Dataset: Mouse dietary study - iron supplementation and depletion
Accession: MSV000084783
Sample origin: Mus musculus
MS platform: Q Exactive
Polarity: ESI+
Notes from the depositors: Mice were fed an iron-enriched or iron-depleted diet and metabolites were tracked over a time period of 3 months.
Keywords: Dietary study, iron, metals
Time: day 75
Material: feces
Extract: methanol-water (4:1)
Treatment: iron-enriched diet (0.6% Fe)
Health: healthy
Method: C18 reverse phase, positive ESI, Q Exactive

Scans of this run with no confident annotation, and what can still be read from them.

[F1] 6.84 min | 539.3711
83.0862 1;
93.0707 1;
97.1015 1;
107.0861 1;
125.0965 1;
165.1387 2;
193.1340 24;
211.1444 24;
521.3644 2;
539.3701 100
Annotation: Candidate ion formulas, none certain: C29H51N2O7+, score 0.57; C30H47N6O3+, score 0.22. Top candidate: [M+H]+ of C29H50N2O7. Under C29H51N2O7+: fragments: 211.1444 C11H19N2O2+, 193.1340 C11H17N2O+, 165.1387 C10H17N2+, 125.0965 C8H13O+, 97.1015 C7H13+.

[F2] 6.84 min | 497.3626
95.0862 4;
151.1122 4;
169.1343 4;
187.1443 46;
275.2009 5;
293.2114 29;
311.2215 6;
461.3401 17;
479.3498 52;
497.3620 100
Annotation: Small ions: 169.1343 C9H17N2O+, 95.0862 C7H11+.

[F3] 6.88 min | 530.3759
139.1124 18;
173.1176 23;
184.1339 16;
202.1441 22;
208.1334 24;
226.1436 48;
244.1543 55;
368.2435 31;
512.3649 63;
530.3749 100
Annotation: Small ions: 139.1124 C9H15O+.

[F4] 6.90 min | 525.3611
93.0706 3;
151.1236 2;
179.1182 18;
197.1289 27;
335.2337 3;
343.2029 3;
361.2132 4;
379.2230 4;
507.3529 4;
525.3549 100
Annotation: Neutral losses: H2O to 507.3529. Small ions: 151.1236 C9H15N2+, 93.0706 C7H9+.

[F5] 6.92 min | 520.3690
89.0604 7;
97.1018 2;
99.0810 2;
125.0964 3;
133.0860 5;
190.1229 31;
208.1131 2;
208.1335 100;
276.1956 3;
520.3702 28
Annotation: Candidate ion formulas, none certain: C27H54NO6S+, score 0.09. Small ions: 89.0604 C4H9O2+.

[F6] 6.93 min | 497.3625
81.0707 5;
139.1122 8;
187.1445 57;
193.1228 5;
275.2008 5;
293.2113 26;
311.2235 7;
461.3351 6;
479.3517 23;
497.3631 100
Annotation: Tentative composition C27H49N2O6+. (p = 0.87).
Assigned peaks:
- 81.0707: C6H9+
- 139.1122: C9H15O+
- 187.1445: C9H19N2O2+
- 193.1228: C12H17O2+
- 275.2008: C18H27O2+
- 293.2113: C18H29O3+
- 311.2235: C18H31O4+
- 479.3517: C27H47N2O5+ (H2O lost)
- 497.3631: C27H49N2O6+ (precursor)

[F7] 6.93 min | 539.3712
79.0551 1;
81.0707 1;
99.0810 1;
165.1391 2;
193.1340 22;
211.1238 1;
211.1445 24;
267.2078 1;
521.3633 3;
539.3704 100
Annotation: Candidate ion formulas, none certain: C29H51N2O7+, score 0.52; C26H55N2O7S+, score 0.08. Top candidate: [M+H]+ of C29H50N2O7. Under C29H51N2O7+: main product ions: 267.2078 C15H27N2O2+, 211.1445 C11H19N2O2+, 193.1340 C11H17N2O+, 165.1391 C10H17N2+. Neutral losses: H2O to 521.3633.

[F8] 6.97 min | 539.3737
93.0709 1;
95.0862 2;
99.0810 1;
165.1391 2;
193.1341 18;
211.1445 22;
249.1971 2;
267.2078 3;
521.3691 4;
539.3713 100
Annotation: Small ions: 165.1391 C10H17N2+, 99.0810 C6H11O+, 95.0862 C7H11+, 93.0709 C7H9+.

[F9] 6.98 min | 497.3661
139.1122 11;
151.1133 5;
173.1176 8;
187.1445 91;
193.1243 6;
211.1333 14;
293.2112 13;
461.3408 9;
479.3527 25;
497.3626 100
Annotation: Small ions: 139.1122 C9H15O+.

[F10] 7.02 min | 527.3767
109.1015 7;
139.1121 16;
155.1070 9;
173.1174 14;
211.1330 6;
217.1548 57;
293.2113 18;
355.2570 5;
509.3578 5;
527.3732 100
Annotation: Small ions: 109.1015 C8H13+.

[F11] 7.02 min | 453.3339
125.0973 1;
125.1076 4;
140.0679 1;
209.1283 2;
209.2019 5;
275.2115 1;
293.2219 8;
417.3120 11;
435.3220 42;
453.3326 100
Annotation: Tentative composition C25H45N2O5+. (p = 0.74).
Assigned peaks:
- 125.1076: C7H13N2+
- 209.1283: C11H17N2O2+
- 209.2019: C13H25N2+
- 417.3120: C25H41N2O3+ (2 H2O lost)
- 435.3220: C25H43N2O4+ (H2O lost)
- 453.3326: C25H45N2O5+ (precursor)

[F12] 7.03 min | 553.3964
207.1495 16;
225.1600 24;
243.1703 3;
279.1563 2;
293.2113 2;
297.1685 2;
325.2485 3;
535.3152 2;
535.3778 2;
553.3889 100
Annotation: Candidate ion formulas, none certain: C29H53N4O6+, score 0.14.

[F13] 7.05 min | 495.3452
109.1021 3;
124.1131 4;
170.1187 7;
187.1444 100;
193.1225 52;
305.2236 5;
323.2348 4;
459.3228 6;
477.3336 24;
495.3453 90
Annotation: Candidate ion formulas, none certain: C27H47N2O6+, score 0.35. Small ions: 170.1187 C9H16NO2+.

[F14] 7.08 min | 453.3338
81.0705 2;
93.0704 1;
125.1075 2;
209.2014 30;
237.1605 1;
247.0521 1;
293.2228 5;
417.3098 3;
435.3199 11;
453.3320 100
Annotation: Tentative composition C25H45N2O5+. This scan alone may not settle the call. (p = 0.71).
Assigned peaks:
- 81.0705: C6H9+
- 93.0704: C7H9+
- 125.1075: C7H13N2+
- 209.2014: C13H25N2+
- 237.1605: C13H21N2O2+
- 293.2228: C17H29N2O2+
- 453.3320: C25H45N2O5+ (precursor)

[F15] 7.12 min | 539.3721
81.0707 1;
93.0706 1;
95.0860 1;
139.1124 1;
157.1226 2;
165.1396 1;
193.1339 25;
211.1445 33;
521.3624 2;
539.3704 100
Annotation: Candidate ion formulas, none certain: C29H51N2O7+, score 0.26.

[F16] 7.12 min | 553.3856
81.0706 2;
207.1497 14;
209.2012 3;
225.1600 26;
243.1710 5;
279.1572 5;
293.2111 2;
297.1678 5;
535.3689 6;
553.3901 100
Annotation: Tentative composition C30H53N2O7+. (p = 0.50).
Assigned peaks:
- 81.0706: C6H9+
- 207.1497: C12H19N2O+
- 209.2012: C13H25N2+
- 225.1600: C12H21N2O2+
- 243.1710: C12H23N2O3+
- 279.1572: C11H23N2O6+
- 293.2111: C18H29O3+
- 297.1678: C11H25N2O7+
- 553.3901: C30H53N2O7+ (precursor)

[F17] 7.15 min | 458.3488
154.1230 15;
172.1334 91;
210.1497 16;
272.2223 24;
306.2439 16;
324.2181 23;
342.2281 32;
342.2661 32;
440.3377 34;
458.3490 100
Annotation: Tentative composition C25H48NO6+. (p = 0.53).
Assigned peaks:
- 154.1230: C9H16NO+
- 172.1334: C9H18NO2+
- 210.1497: C12H20NO2+
- 272.2223: C15H30NO3+
- 342.2281: C18H32NO5+
- 342.2661: C19H36NO4+
- 440.3377: C25H46NO5+ (H2O lost)
- 458.3490: C25H48NO6+ (precursor)

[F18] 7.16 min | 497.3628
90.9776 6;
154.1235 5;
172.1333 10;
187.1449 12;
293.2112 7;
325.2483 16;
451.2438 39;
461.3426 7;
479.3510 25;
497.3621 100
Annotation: Neutral losses: 2 H2O to 461.3426. Small ions: 154.1235 C9H16NO+.

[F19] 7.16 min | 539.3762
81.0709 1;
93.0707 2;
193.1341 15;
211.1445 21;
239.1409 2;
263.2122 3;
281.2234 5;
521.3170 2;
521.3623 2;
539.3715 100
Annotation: Small ions: 93.0707 C7H9+, 81.0709 C6H9+.

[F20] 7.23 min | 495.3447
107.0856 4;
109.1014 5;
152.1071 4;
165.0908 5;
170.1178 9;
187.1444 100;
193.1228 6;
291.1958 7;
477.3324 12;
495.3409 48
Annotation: Tentative composition C32H47O4+. The call may need more than this one scan. Much of the strong signal is not assigned to this ion.

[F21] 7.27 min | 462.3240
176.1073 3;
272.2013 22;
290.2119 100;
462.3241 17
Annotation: Tentative composition C27H44NO5+. (p = 0.60).
Assigned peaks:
- 272.2013: C18H26NO+
- 290.2119: C18H28NO2+
- 462.3241: C27H44NO5+ (precursor)

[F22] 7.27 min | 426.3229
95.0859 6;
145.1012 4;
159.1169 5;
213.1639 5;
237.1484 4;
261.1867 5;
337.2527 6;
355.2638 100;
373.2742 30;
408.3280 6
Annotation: Tentatively Muricholic acid, CC(CCC(=O)O)C1CCC2C3C(O)C(O)C4CC(O)CCC4(C)C3CCC12C (C24H40O5, [M+NH4]+). Likely class: Steroids and steroid derivatives. (p = 0.66).
Assigned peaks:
- 95.0859: C7H11+
- 145.1012: C11H13+
- 159.1169: C12H15+
- 213.1639: C16H21+
- 237.1484: C14H21O3+
- 337.2527: C24H33O+ (H11NO4 lost)
- 355.2638: C24H35O2+ (H9NO3 lost)
- 373.2742: C24H37O3+ (2 H2O + NH3 lost)
Ranked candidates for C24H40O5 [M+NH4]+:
- Muricholic acid, CC(CCC(=O)O)C1CCC2C3C(O)C(O)C4CC(O)CCC4(C)C3CCC12C 0.66
- CC(CCC(=O)O)C1CCC2C3C(O)CC4CC(O)CCC4(C)C3C(O)CC12C 0.05
- other 0.29

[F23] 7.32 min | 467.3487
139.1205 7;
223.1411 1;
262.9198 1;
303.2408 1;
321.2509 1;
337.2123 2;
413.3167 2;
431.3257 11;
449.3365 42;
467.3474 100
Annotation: The ion is C26H47N2O5+. This ion alone may not settle the call.

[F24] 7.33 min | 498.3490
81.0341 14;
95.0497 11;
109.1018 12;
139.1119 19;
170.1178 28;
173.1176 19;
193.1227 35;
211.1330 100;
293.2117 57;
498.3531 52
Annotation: Small ions: 109.1018 C8H13+, 95.0497 C6H7O+, 81.0341 C5H5O+.

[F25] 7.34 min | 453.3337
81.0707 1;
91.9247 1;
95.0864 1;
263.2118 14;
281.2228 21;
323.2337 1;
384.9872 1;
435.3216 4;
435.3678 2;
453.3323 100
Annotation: Candidate ion formulas, none certain: C25H45N2O5+, score 0.87. Top candidate: [M+H]+ of C25H44N2O5. Under C25H45N2O5+: main product ions: 435.3216 C25H43N2O4+, 323.2337 C18H31N2O3+, 281.2228 C16H29N2O2+, 263.2118 C16H27N2O+, 95.0864 C7H11+, 81.0707 C6H9+.

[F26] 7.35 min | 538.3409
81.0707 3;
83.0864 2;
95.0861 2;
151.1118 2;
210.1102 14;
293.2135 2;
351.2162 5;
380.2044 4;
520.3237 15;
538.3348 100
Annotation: Small ions: 95.0861 C7H11+, 83.0864 C6H11+, 81.0707 C6H9+.

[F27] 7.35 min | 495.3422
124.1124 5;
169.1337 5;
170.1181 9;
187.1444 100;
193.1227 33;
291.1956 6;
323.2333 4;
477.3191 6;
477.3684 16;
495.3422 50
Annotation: Candidate ion formulas, none certain: C27H47N2O6+, score 0.23. Small ions: 124.1124 C8H14N+.

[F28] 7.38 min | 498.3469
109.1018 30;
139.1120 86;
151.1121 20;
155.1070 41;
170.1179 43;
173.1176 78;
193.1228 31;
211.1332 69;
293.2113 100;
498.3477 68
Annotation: Small ions: 109.1018 C8H13+.

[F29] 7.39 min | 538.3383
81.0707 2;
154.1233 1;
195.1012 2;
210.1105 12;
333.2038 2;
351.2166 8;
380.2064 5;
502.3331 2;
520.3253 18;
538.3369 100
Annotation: Small ions: 154.1233 C9H16NO+, 81.0707 C6H9+.

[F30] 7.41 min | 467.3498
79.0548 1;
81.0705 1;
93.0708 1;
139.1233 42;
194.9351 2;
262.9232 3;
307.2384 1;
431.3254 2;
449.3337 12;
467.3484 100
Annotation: Candidate ion formulas, none certain: C26H47N2O5+, score 0.12. Small ions: 139.1233 C8H15N2+.

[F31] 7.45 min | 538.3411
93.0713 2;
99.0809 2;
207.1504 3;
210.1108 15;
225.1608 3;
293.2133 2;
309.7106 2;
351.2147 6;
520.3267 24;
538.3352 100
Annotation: Small ions: 99.0809 C6H11O+.

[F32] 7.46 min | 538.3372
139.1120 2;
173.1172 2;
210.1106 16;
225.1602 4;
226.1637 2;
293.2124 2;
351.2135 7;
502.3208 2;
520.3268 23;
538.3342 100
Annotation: Neutral losses: H2O to 520.3268.

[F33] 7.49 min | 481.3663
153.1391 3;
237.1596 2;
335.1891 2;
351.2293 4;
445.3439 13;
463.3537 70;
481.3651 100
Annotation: Tentative composition C27H49N2O5+. (p = 0.59).
Assigned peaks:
- 153.1391: C9H17N2+
- 351.2293: C19H31N2O4+
- 445.3439: C27H45N2O3+ (2 H2O lost)
- 463.3537: C27H47N2O4+ (H2O lost)
- 481.3651: C27H49N2O5+ (precursor)

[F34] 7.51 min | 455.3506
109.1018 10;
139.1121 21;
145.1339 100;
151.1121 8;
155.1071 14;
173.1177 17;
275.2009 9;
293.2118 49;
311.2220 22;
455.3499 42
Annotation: Small ions: 109.1018 C8H13+.
